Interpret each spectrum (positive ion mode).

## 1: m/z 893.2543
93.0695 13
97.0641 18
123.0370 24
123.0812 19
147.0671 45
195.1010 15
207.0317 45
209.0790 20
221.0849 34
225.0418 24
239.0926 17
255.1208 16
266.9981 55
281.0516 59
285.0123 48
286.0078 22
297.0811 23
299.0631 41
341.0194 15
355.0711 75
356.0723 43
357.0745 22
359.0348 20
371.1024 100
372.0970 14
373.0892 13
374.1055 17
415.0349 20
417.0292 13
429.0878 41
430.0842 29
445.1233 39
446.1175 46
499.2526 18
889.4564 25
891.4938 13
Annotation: Small ions: 123.0812 C8H11O+, 93.0695 C7H9+. Observed at 9.3 min.

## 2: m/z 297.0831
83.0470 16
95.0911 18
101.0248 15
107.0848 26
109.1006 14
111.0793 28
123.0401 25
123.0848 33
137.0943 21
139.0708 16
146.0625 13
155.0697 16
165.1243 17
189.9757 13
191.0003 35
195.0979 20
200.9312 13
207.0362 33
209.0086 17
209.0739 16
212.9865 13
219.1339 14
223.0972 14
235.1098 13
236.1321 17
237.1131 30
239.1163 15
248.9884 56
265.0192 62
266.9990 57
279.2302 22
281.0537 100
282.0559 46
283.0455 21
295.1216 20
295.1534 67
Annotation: Ion formula probably C12H13F3N2NaO2+. Much of the strong signal is not assigned to this ion. Observed at 9.6 min.

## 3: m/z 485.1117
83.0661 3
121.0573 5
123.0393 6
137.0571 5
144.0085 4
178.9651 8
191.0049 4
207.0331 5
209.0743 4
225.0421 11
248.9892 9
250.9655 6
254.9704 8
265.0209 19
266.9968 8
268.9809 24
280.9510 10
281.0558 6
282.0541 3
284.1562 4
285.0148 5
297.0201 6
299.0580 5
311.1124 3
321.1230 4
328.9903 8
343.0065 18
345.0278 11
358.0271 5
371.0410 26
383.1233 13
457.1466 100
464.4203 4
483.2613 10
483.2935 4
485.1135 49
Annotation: Ion formula probably C23H21F3N2NaO3S+. Another ion of the same compound would help confirm this. Observed at 7.5 min.

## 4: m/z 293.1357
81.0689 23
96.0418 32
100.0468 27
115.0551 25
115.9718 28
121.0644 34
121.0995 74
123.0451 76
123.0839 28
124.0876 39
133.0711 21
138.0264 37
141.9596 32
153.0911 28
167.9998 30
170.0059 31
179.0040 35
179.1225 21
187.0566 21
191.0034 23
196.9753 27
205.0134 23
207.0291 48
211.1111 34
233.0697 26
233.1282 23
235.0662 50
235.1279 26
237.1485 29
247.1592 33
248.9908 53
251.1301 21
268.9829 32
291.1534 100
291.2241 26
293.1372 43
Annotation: Small ions: 123.0451 C7H7O2+, 115.0551 C9H7+. Observed at 8.3 min.

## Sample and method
Organism or sample type: Eggerthella lenta
Mass spectrometer: maXis
Preparation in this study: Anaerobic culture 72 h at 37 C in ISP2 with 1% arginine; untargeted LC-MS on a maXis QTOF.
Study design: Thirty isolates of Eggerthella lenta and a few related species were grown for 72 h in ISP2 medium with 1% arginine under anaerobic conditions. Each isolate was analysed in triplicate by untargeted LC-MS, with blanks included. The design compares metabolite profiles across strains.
Strain: A2
Time: 72 h
Setting: anaerobic, 37 C
Method: maXis
Medium: ISP2 with 1% arginine
Project: UCSF E lenta cultures of 30 isolates
Repository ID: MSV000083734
